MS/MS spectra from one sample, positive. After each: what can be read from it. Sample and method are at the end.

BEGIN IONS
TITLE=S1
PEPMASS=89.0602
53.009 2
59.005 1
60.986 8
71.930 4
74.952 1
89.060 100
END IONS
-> Tentative composition C4H9O2+. Elutes at 14.8 min.

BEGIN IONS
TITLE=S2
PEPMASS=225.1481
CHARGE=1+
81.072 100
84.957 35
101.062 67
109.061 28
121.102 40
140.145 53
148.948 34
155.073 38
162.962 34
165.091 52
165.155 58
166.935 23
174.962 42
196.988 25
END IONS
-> Tentative composition C13H21O3+. This spectrum alone may not be enough to confirm it. Some main peaks are unassigned, so the spectrum may be mixed. Elutes at 14.6 min.

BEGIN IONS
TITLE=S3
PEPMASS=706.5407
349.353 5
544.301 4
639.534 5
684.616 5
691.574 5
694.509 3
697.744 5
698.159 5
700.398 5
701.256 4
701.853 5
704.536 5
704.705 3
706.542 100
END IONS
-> Tentative composition C38H77NO8P+. Elutes at 14.7 min.

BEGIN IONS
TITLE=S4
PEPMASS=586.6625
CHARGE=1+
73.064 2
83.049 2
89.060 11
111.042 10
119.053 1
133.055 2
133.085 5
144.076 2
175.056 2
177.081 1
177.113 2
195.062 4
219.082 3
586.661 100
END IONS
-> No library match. No confident formula. Elutes at 12.5 min.

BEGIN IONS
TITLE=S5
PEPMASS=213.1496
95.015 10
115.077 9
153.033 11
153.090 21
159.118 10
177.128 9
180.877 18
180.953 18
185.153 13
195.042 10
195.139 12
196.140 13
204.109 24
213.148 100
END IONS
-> Tentative composition C12H21O3+. Elutes at 13.7 min.

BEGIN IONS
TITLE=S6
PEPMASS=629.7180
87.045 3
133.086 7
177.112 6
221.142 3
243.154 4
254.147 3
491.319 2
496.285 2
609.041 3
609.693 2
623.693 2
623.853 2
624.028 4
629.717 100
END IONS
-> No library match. No confident formula. Elutes at 12.7 min.

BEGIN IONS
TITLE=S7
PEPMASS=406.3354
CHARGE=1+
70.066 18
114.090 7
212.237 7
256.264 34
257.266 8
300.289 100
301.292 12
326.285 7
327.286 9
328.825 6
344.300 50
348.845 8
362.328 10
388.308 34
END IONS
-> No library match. Ranked ion formulas (unconfirmed): C22H48NO3S+ (score 0.08, explains 49%). Elutes at 13.8 min.

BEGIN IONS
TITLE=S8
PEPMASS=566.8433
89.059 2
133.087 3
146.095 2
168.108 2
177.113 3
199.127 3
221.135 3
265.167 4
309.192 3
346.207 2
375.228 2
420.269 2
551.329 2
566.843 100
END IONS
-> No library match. No confident formula. Elutes at 13.1 min.

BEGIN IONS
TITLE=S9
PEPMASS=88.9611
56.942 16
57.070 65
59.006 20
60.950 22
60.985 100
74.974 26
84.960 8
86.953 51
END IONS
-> Likely inorganic or metal-containing ion. Elutes at 13.5 min.

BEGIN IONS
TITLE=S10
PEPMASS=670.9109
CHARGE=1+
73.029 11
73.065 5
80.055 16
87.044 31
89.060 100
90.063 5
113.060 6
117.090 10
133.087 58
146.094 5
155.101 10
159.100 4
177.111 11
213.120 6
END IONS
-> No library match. No confident formula. Elutes at 12.1 min.

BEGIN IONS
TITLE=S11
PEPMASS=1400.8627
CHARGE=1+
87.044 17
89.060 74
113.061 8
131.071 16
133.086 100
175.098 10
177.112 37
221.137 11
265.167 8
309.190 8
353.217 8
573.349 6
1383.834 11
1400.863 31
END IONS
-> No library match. No confident formula. Neutral losses: NH3 to 1383.834. Elutes at 12.0 min.

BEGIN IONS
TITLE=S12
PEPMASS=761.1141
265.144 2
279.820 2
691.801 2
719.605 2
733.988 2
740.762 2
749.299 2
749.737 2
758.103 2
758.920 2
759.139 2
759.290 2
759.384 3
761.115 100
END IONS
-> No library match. No confident formula. Elutes at 13.1 min.

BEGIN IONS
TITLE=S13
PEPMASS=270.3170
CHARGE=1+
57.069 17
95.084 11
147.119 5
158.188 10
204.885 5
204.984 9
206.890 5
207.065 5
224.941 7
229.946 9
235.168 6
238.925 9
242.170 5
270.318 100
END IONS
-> Tentative composition C18H40N+. Elutes at 14.1 min.

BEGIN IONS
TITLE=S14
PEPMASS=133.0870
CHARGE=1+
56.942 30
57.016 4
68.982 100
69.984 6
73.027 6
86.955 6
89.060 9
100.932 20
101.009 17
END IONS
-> Tentative composition C6H13O3+. May be an in-source fragment. Some main peaks are unassigned, so the spectrum may be mixed. Elutes at 12.8 min.

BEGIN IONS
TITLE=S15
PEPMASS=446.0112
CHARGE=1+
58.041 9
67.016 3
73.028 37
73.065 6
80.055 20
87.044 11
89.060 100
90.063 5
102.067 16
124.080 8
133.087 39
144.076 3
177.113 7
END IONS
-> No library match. No confident formula. Elutes at 12.6 min.

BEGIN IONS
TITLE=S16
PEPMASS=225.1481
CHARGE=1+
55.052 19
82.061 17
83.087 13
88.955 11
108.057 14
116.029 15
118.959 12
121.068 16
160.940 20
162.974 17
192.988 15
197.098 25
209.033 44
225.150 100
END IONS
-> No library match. No confident formula. Elutes at 13.5 min.

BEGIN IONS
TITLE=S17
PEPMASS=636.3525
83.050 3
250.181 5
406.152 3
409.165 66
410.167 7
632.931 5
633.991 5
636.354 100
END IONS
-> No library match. Ranked ion formulas (unconfirmed): C35H51NNaO8+ (score 0.13, explains 66%). Elutes at 13.3 min.

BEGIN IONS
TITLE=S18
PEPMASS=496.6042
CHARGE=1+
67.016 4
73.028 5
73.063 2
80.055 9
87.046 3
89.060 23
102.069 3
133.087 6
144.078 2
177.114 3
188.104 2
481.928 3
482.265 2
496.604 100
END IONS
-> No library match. No confident formula. Elutes at 12.1 min.

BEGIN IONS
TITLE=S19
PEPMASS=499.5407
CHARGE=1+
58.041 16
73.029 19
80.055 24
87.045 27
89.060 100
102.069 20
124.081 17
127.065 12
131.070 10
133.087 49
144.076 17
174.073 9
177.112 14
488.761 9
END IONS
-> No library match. No confident formula. Elutes at 12.8 min.

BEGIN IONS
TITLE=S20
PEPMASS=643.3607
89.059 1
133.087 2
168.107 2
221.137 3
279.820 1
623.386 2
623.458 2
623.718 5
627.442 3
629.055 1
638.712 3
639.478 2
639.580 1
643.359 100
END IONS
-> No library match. No confident formula. Elutes at 12.8 min.

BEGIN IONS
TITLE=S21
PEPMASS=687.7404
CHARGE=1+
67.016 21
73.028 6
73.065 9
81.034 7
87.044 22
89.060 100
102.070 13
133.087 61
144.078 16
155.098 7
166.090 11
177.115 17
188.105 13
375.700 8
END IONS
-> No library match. No confident formula. Elutes at 13.0 min.

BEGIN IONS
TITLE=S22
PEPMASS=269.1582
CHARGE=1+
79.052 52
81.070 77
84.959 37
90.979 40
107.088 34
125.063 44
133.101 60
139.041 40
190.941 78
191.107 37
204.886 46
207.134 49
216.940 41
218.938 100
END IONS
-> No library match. No confident formula. Elutes at 14.3 min.

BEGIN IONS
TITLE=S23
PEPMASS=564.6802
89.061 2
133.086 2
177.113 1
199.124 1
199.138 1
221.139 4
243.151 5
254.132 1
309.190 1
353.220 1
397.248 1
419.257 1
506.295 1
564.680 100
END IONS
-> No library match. No confident formula. Elutes at 12.6 min.

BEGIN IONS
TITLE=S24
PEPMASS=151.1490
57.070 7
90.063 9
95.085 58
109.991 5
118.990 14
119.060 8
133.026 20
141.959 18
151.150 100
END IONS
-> Ion formula C11H19+; adduct and structure open. Elutes at 14.9 min.

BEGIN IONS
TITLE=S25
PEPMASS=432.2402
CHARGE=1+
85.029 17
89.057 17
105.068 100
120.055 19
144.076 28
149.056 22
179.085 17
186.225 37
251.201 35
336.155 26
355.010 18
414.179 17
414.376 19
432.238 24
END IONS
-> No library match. No confident formula. Elutes at 14.1 min.

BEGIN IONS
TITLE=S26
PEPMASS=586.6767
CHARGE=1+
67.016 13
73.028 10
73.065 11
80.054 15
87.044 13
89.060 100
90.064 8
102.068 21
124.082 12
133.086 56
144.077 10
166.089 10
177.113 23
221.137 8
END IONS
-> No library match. No confident formula. Elutes at 12.5 min.

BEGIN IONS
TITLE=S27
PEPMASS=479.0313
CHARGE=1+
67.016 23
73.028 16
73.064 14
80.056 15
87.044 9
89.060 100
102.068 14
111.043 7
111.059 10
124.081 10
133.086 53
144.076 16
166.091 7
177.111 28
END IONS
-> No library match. No confident formula. Elutes at 12.7 min.

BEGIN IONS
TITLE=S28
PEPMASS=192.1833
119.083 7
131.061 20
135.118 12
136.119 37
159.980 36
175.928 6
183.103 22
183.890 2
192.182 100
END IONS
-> Tentative composition C14H23+. The selected precursor is its M+1 isotope peak. Elutes at 14.8 min.

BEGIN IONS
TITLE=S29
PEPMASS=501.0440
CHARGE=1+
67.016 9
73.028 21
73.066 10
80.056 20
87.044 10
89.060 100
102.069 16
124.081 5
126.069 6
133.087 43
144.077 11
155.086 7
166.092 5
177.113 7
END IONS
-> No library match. No confident formula. Elutes at 12.8 min.

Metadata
Organism or sample type: Mus musculus
Acquired on: 6545 Q-TOF LC/MS
Sample: material: bronchoalveolar lavage fluid; health: ARDS (acute respiratory distress syndrome); latitude and longitude as deposited: 40.00 N, 83.02 W; treatment: IL-4 engineered extracellular vesicles; extract: chloroform-methanol-water (1:3:1)
Project: Untargeted metabolomics of mice BALF (treatment of ARDS with EVs)
